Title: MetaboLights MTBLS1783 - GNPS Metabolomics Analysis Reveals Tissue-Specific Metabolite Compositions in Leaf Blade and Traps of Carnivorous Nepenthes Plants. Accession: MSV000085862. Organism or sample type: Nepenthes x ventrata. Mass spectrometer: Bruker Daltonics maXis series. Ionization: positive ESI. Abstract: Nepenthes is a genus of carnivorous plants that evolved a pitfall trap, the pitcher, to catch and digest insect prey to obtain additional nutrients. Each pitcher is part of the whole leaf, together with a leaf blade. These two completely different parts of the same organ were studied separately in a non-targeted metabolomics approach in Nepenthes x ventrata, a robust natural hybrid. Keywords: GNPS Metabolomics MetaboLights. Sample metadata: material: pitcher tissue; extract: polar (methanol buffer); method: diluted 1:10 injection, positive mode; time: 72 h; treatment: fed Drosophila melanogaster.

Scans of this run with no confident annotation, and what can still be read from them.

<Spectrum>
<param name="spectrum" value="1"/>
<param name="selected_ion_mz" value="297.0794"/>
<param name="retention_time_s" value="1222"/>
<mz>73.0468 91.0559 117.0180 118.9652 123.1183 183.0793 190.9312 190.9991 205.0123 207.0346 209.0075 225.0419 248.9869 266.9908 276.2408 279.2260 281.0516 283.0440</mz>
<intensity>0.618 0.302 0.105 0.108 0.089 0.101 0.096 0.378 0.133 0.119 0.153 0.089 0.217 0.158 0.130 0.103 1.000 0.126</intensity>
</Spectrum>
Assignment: Likely siloxane background ion. Estimated probability 0.95.

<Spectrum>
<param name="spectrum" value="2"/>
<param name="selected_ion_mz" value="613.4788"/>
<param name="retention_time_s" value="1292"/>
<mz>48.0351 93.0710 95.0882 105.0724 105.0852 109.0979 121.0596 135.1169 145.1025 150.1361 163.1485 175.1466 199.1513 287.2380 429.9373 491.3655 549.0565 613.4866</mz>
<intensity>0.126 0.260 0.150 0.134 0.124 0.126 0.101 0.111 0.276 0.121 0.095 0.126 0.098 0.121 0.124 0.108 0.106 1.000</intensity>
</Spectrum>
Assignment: Tentative composition C39H65O5+.

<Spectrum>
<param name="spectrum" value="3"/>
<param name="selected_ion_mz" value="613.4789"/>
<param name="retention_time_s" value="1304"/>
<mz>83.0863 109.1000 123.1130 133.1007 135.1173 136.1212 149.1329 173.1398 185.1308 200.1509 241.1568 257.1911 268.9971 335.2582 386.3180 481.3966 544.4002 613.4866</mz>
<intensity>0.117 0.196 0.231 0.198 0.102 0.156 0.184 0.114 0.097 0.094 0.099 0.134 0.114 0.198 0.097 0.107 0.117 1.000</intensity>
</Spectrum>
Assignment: Tentative composition C39H65O5+. This scan alone may not settle the call.

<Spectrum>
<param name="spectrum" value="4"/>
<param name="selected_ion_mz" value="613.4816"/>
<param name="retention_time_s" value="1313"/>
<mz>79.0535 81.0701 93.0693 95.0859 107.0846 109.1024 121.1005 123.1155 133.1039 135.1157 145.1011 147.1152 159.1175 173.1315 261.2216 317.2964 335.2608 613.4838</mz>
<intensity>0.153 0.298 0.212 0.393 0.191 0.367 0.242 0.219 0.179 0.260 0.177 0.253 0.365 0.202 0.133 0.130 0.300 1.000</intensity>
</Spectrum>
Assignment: C39H65O5+; most likely C39H64O5 as [M+H]+. No structure assigned. Class: Glycerolipids. Estimated probability 0.83.
Peak assignments: 613.4838 C39H65O5+ (precursor) | 261.2216 C18H29O+ | 173.1315 C13H17+ | 159.1175 C12H15+ | 145.1011 C11H13+ | 135.1157 C10H15+ | 123.1155 C9H15+ | 121.1005 C9H13+ | 107.0846 C8H11+ | 95.0859 C7H11+ | 93.0693 C7H9+ | 81.0701 C6H9+ | 79.0535 C6H7+

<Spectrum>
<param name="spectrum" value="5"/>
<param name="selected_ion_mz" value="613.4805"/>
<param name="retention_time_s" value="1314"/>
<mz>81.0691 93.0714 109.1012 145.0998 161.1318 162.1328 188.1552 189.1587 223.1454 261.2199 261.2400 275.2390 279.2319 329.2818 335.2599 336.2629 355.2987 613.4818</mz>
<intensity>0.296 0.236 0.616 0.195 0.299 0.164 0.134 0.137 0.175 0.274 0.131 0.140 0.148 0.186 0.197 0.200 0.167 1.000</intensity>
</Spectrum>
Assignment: Tentative composition C39H65O5+. Estimated probability 0.55.
Peak assignments: 613.4818 C39H65O5+ (precursor) | 355.2987 C25H39O+ | 336.2629 C21H36O3+• | 335.2599 C21H35O3+ | 329.2818 C23H37O+ | 279.2319 C18H31O2+ | 261.2400 C15H33O3+ | 261.2199 C18H29O+ | 188.1552 C14H20+• | 161.1318 C12H17+ | 145.0998 C11H13+ | 109.1012 C8H13+ | 81.0691 C6H9+

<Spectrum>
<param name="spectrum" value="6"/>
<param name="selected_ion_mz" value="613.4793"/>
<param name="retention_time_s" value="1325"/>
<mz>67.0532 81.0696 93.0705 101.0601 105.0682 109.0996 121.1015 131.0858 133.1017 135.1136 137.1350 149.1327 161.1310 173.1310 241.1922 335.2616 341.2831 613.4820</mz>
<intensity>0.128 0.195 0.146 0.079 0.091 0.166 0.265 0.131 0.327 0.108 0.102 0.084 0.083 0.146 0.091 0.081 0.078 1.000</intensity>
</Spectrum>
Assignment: C39H65O5+; most likely C39H64O5 as [M+H]+. No structure assigned. Class: Glycerolipids. Estimated probability 0.87.
Peak assignments: 613.4820 C39H65O5+ (precursor) | 341.2831 C24H37O+ | 173.1310 C13H17+ | 161.1310 C12H17+ | 149.1327 C11H17+ | 133.1017 C10H13+ | 131.0858 C10H11+ | 121.1015 C9H13+ | 101.0601 C5H9O2+ | 93.0705 C7H9+ | 81.0696 C6H9+ | 67.0532 C5H7+

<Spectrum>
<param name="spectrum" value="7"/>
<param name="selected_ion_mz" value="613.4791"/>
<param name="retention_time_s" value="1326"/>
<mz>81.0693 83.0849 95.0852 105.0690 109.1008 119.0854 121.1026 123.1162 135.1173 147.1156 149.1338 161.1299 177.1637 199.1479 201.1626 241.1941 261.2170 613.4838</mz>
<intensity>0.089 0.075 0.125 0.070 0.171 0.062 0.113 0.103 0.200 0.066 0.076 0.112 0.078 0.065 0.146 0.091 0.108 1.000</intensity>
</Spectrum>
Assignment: C39H65O5+; most likely C39H64O5 as [M+H]+. No structure assigned. Class: Glycerolipids. Estimated probability 0.83.
Peak assignments: 613.4838 C39H65O5+ (precursor) | 241.1941 C18H25+ | 201.1626 C15H21+ | 199.1479 C15H19+ | 177.1637 C13H21+ | 147.1156 C11H15+ | 135.1173 C10H15+ | 123.1162 C9H15+ | 119.0854 C9H11+ | 109.1008 C8H13+ | 105.0690 C8H9+ | 95.0852 C7H11+ | 83.0849 C6H11+ | 81.0693 C6H9+

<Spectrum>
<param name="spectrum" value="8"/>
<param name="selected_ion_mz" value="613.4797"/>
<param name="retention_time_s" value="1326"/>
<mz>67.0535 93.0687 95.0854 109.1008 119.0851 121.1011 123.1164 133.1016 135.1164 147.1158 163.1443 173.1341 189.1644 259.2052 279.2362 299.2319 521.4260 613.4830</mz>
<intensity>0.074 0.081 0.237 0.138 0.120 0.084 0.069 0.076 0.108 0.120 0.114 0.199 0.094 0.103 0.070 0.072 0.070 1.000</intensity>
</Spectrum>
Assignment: C39H65O5+; most likely C39H64O5 as [M+H]+. No structure assigned. Class: Glycerolipids. Estimated probability 0.83.
Peak assignments: 613.4830 C39H65O5+ (precursor) | 259.2052 C18H27O+ | 189.1644 C14H21+ | 147.1158 C11H15+ | 135.1164 C10H15+ | 133.1016 C10H13+ | 123.1164 C9H15+ | 121.1011 C9H13+ | 119.0851 C9H11+ | 109.1008 C8H13+ | 95.0854 C7H11+ | 93.0687 C7H9+ | 67.0535 C5H7+

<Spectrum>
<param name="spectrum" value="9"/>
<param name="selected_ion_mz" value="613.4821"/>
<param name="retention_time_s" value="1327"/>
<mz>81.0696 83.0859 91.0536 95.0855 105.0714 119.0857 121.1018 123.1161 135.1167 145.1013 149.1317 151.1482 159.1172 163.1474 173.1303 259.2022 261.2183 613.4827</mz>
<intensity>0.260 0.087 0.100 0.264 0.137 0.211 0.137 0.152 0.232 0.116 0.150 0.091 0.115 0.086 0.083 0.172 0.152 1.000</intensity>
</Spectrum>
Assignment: C39H65O5+; most likely C39H64O5 as [M+H]+. No structure assigned. Class: Glycerolipids. Estimated probability 0.92.
Peak assignments: 613.4827 C39H65O5+ (precursor) | 163.1474 C12H19+ | 159.1172 C12H15+ | 151.1482 C11H19+ | 149.1317 C11H17+ | 145.1013 C11H13+ | 135.1167 C10H15+ | 123.1161 C9H15+ | 121.1018 C9H13+ | 119.0857 C9H11+ | 95.0855 C7H11+ | 91.0536 C7H7+ | 83.0859 C6H11+ | 81.0696 C6H9+

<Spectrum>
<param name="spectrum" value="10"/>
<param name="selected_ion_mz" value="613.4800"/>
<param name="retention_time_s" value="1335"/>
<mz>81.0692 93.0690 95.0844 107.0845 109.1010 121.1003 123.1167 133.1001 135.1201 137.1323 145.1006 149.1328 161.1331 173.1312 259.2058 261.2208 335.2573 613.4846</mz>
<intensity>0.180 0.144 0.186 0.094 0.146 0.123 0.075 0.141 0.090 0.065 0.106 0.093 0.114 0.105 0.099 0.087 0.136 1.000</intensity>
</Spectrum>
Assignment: Composition C39H65O5+; not identified further. Class: Glycerolipids. This scan alone may not settle the call. Estimated probability 0.98.
Peak assignments: 613.4846 C39H65O5+ (precursor) | 335.2573 C21H35O3+ | 261.2208 C18H29O+ | 259.2058 C18H27O+ | 173.1312 C13H17+ | 161.1331 C12H17+ | 149.1328 C11H17+ | 145.1006 C11H13+ | 137.1323 C10H17+ | 133.1001 C10H13+ | 123.1167 C9H15+ | 121.1003 C9H13+ | 109.1010 C8H13+ | 107.0845 C8H11+ | 95.0844 C7H11+ | 93.0690 C7H9+ | 81.0692 C6H9+

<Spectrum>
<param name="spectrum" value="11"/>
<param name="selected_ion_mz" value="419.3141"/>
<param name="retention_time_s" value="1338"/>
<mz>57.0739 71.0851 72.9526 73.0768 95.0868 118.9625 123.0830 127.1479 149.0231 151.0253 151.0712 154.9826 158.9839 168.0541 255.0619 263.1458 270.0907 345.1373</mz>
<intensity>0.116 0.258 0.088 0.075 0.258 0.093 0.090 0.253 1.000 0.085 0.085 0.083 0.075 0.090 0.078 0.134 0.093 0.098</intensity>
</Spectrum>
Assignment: C26H43O4+; most likely C26H42O4 as [M+H]+. No structure assigned. Class: Benzene and substituted derivatives. Estimated probability 0.82.
Peak assignments: 149.0231 C8H5O3+ | 127.1479 C9H19+ | 71.0851 C5H11+
Possible structures for C26H42O4 [M+H]+ (probability): 13% Diisononyl phthalate, CC(C)CCCCCCOC(=O)c1ccccc1C(=O)OCCCCCCC(C)C | 7% Octyl decyl phthalate, CCCCCCCCCCOC(=O)c1ccccc1C(=O)OCCCCCCCC | 3% Bis(3,5,5-trimethylhexyl) phthalate, CC(CCOC(=O)c1ccccc1C(=O)OCCC(C)CC(C)(C)C)CC(C)(C)C | 77% other

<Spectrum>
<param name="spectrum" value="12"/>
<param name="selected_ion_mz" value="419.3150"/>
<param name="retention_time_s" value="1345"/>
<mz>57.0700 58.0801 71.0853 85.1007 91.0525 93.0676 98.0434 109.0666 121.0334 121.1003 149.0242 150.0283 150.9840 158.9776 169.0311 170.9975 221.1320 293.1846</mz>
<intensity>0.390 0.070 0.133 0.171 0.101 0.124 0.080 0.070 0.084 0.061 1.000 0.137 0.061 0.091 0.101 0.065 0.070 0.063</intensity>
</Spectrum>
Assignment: C26H43O4+; most likely C26H42O4 as [M+H]+. No structure assigned. Class: Benzene and substituted derivatives. This scan alone may not settle the call. Estimated probability 0.81.
Peak assignments: 221.1320 C17H17+ loss of C9H26O4 | 149.0242 C8H5O3+ | 121.1003 C9H13+ | 85.1007 C6H13+ | 71.0853 C5H11+ | 57.0700 C4H9+
Possible structures for C26H42O4 [M+H]+ (probability): 30% Diisononyl phthalate, CC(C)CCCCCCOC(=O)c1ccccc1C(=O)OCCCCCCC(C)C | 5% Octyl decyl phthalate, CCCCCCCCCCOC(=O)c1ccccc1C(=O)OCCCCCCCC | 3% Dinonyl phthalate, CCCCCCCCCOC(=O)c1ccccc1C(=O)OCCCCCCCCC | 62% other

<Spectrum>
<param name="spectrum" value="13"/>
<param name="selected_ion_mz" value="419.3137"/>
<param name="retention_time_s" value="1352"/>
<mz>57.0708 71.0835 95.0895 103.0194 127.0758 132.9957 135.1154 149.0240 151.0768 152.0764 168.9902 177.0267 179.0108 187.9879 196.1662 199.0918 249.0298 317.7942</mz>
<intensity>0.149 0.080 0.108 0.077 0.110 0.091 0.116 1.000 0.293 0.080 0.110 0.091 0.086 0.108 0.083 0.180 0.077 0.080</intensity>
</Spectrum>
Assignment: C26H43O4+; most likely C26H42O4 as [M+H]+. No structure assigned. Class: Benzene and substituted derivatives. Estimated probability 0.76.
Peak assignments: 149.0240 C8H5O3+ | 135.1154 C10H15+ | 127.0758 C7H11O2+ | 57.0708 C4H9+
Possible structures for C26H42O4 [M+H]+ (probability): 13% Diisononyl phthalate, CC(C)CCCCCCOC(=O)c1ccccc1C(=O)OCCCCCCC(C)C | 4% bis(4,5-dimethylheptyl) benzene-1,2-dicarboxylate, CCC(C)C(C)CCCOC(=O)c1ccccc1C(=O)OCCCC(C)C(C)CC | 4% Octyl decyl phthalate, CCCCCCCCCCOC(=O)c1ccccc1C(=O)OCCCCCCCC | 79% other

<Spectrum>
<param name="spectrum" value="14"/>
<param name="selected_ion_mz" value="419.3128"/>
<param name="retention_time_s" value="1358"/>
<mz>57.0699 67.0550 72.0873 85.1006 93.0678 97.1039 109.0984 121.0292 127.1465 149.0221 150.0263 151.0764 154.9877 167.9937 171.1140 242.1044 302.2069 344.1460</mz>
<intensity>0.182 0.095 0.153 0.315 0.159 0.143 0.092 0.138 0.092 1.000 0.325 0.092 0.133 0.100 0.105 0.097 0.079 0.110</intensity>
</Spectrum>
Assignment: C26H43O4+; most likely C26H42O4 as [M+H]+. No structure assigned. Class: Benzene and substituted derivatives. Estimated probability 0.82.
Peak assignments: 149.0221 C8H5O3+ | 121.0292 C7H5O2+ | 85.1006 C6H13+ | 67.0550 C5H7+ | 57.0699 C4H9+

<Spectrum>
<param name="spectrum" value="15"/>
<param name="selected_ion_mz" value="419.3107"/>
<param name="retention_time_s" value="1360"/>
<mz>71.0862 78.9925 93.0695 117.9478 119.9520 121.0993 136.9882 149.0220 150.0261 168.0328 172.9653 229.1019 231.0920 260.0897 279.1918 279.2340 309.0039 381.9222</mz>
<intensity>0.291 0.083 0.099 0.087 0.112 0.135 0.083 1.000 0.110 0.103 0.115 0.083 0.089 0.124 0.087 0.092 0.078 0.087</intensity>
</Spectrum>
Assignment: Composition C26H43O4+; not identified further. This scan alone may not settle the call. Estimated probability 0.94.
Peak assignments: 149.0220 C8H5O3+ | 93.0695 C7H9+ | 71.0862 C5H11+
Possible structures for C26H42O4 [M+H]+ (probability): 8% Diisononyl phthalate, CC(C)CCCCCCOC(=O)c1ccccc1C(=O)OCCCCCCC(C)C | 4% Octyl decyl phthalate, CCCCCCCCCCOC(=O)c1ccccc1C(=O)OCCCCCCCC | 88% other

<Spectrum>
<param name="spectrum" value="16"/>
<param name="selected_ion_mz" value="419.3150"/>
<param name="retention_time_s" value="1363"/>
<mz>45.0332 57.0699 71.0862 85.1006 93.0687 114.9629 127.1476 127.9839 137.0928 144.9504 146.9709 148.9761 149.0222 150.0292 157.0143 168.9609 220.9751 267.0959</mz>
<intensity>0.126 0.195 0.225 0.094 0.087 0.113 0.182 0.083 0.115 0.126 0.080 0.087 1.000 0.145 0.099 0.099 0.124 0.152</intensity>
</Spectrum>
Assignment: C26H43O4+; most likely C26H42O4 as [M+H]+. No structure assigned. Class: Benzene and substituted derivatives. Estimated probability 0.78.
Peak assignments: 149.0222 C8H5O3+ | 127.1476 C9H19+ | 93.0687 C7H9+ | 85.1006 C6H13+ | 71.0862 C5H11+ | 57.0699 C4H9+ | 45.0332 C2H5O+
Possible structures for C26H42O4 [M+H]+ (probability): 26% Diisononyl phthalate, CC(C)CCCCCCOC(=O)c1ccccc1C(=O)OCCCCCCC(C)C | 5% Octyl decyl phthalate, CCCCCCCCCCOC(=O)c1ccccc1C(=O)OCCCCCCCC | 3% Bis(3,5,5-trimethylhexyl) phthalate, CC(CCOC(=O)c1ccccc1C(=O)OCCC(C)CC(C)(C)C)CC(C)(C)C | 66% other

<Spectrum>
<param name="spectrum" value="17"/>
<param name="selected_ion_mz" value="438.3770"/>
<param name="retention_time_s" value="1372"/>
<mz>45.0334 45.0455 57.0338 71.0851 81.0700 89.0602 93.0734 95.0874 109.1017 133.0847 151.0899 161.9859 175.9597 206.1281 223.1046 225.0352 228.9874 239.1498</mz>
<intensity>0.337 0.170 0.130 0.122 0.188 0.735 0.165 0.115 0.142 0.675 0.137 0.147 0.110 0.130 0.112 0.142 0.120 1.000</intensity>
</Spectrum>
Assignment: C23H52NO6+; most likely C23H48O6 as [M+NH4]+. No structure assigned. Estimated probability 0.74.
Peak assignments: 239.1498 C10H23O6+ loss of C13H29N | 109.1017 C8H13+ | 81.0700 C6H9+ | 71.0851 C5H11+ | 57.0338 C3H5O+ | 45.0334 C2H5O+
Possible structures for C23H48O6 [M+NH4]+ (probability): 39% 2-[2-[2-[2-(2-tridecoxyethoxy)ethoxy]ethoxy]ethoxy]ethanol, CCCCCCCCCCCCCOCCOCCOCCOCCOCCO | 4% CCCCCCCCCC(CCC)OCCOCCOCCOCCOCCO | 57% other

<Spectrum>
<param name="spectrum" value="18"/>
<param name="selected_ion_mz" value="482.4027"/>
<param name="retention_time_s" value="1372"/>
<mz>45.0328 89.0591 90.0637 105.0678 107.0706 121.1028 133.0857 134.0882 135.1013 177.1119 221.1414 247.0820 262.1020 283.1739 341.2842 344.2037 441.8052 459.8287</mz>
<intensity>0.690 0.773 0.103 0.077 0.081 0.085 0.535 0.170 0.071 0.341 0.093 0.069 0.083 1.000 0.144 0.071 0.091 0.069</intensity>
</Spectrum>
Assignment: C25H56NO7+; most likely C25H52O7 as [M+NH4]+. No structure assigned. Class: Organooxygen compounds. Estimated probability 0.82.
Peak assignments: 283.1739 C12H27O7+ loss of C13H29N | 135.1013 C6H15O3+ | 107.0706 C4H11O3+ | 45.0328 C2H5O+
Possible structures for C25H52O7 [M+NH4]+ (probability): 12% CCCCCCCCCCCCCOCCOCCOCCOCCOCCOCCO | 7% CCCCCCCCCCCC(C)OCCOCCOCCOCCOCCOCCO (in silico) | 81% other

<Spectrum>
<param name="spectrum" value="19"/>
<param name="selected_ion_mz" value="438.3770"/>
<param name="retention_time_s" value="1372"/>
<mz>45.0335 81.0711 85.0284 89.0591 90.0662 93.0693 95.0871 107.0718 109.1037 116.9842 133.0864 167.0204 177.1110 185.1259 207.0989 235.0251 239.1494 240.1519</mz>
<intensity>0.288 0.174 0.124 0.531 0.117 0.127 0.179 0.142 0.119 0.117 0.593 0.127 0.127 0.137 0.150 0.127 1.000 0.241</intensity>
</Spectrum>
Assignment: C23H52NO6+; most likely C23H48O6 as [M+NH4]+. No structure assigned. This scan alone may not settle the call. Estimated probability 0.71.
Peak assignments: 239.1494 C10H23O6+ loss of C13H29N | 93.0693 C7H9+ | 85.0284 C4H5O2+ | 45.0335 C2H5O+
Possible structures for C23H48O6 [M+NH4]+ (probability): 25% 2-[2-[2-[2-(2-tridecoxyethoxy)ethoxy]ethoxy]ethoxy]ethanol, CCCCCCCCCCCCCOCCOCCOCCOCCOCCO | 75% other

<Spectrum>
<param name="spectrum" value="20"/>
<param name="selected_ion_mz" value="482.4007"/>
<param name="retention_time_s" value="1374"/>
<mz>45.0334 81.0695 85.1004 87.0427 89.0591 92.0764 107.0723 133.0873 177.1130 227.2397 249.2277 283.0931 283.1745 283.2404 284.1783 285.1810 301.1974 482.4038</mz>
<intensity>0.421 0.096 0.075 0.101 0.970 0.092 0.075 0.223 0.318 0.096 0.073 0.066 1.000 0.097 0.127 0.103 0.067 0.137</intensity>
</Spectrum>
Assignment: Tentative composition C25H56NO7+. Class: Organooxygen compounds. Estimated probability 0.85.
Peak assignments: 482.4038 C25H56NO7+ (precursor) | 283.1745 C12H27O7+ loss of C13H29N | 87.0427 C4H7O2+ | 85.1004 C6H13+ | 81.0695 C6H9+ | 45.0334 C2H5O+

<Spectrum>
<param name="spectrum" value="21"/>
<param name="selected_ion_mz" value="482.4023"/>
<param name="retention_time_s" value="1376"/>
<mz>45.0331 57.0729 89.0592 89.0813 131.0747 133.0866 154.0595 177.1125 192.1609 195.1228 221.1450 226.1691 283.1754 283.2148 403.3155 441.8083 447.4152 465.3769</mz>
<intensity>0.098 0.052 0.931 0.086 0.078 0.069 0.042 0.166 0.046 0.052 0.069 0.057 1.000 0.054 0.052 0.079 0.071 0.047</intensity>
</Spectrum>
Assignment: C25H56NO7+; most likely C25H52O7 as [M+NH4]+. No structure assigned. Class: Organooxygen compounds. Estimated probability 0.81.
Peak assignments: 465.3769 C25H53O7+ loss of NH3 | 283.1754 C12H27O7+ loss of C13H29N | 195.1228 C8H19O5+ | 45.0331 C2H5O+
Possible structures for C25H52O7 [M+NH4]+ (probability): 12% CCCCCCCCCCCCCOCCOCCOCCOCCOCCOCCO | 7% CCCCCCCCCCCC(C)OCCOCCOCCOCCOCCOCCO (in silico) | 81% other

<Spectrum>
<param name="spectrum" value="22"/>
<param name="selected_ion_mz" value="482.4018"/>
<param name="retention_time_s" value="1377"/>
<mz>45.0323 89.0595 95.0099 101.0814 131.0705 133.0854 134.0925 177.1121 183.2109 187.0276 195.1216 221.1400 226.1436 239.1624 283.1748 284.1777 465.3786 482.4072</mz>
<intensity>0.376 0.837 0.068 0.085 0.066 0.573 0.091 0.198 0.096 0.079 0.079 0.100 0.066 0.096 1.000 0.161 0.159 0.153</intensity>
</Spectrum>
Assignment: C25H56NO7+; most likely C25H52O7 as [M+NH4]+. No structure assigned. Class: Organooxygen compounds. Estimated probability 0.82.
Peak assignments: 482.4072 C25H56NO7+ (precursor) | 465.3786 C25H53O7+ loss of NH3 | 283.1748 C12H27O7+ loss of C13H29N | 239.1624 C14H23O3+ | 226.1436 C12H20NO3+ | 195.1216 C8H19O5+ | 183.2109 C13H27+ | 131.0705 C6H11O3+ | 45.0323 C2H5O+
Possible structures for C25H52O7 [M+NH4]+ (probability): 12% CCCCCCCCCCCCCOCCOCCOCCOCCOCCOCCO | 7% CCCCCCCCCCCC(C)OCCOCCOCCOCCOCCOCCO (in silico) | 81% other

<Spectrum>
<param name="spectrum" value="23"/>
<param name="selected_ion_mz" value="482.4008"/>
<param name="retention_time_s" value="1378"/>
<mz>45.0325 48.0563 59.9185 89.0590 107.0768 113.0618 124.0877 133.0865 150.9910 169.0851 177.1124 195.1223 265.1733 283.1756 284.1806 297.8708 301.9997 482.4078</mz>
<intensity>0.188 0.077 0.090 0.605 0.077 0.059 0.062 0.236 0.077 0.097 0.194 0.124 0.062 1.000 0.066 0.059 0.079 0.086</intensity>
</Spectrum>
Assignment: C25H56NO7+; most likely C25H52O7 as [M+NH4]+. No structure assigned. Class: Organooxygen compounds. Estimated probability 0.82.
Peak assignments: 482.4078 C25H56NO7+ (precursor) | 283.1756 C12H27O7+ loss of C13H29N | 195.1223 C8H19O5+ | 169.0851 C9H13O3+ | 45.0325 C2H5O+
Possible structures for C25H52O7 [M+NH4]+ (probability): 12% CCCCCCCCCCCCCOCCOCCOCCOCCOCCOCCO | 7% CCCCCCCCCCCC(C)OCCOCCOCCOCCOCCOCCO (in silico) | 81% other

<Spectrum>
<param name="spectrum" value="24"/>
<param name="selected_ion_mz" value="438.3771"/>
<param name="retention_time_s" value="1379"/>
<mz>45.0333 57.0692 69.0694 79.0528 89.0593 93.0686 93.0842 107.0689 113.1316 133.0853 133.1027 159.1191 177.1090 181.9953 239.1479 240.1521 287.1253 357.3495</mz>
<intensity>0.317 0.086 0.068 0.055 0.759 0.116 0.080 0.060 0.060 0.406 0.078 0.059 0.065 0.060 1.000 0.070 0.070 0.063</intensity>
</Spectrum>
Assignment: Tentative composition C23H52NO6+. Estimated probability 0.58.
Peak assignments: 239.1479 C10H23O6+ loss of C13H29N | 113.1316 C8H17+ | 107.0689 C4H11O3+ | 93.0686 C7H9+ | 69.0694 C5H9+ | 57.0692 C4H9+ | 45.0333 C2H5O+
Possible structures for C23H48O6 [M+NH4]+ (probability): 39% 2-[2-[2-[2-(2-tridecoxyethoxy)ethoxy]ethoxy]ethoxy]ethanol, CCCCCCCCCCCCCOCCOCCOCCOCCOCCO | 61% other

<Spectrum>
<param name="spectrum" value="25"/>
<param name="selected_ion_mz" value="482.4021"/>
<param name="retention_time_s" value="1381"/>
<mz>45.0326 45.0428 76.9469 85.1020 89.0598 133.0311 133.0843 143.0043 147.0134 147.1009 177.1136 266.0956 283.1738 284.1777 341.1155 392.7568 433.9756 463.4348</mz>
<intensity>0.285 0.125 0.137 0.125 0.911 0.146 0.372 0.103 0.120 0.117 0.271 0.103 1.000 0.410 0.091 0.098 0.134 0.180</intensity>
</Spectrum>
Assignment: Tentative composition C25H56NO7+. This scan alone may not settle the call. Estimated probability 0.84.
Peak assignments: 283.1738 C12H27O7+ loss of C13H29N | 147.1009 C7H15O3+ | 85.1020 C6H13+ | 45.0326 C2H5O+
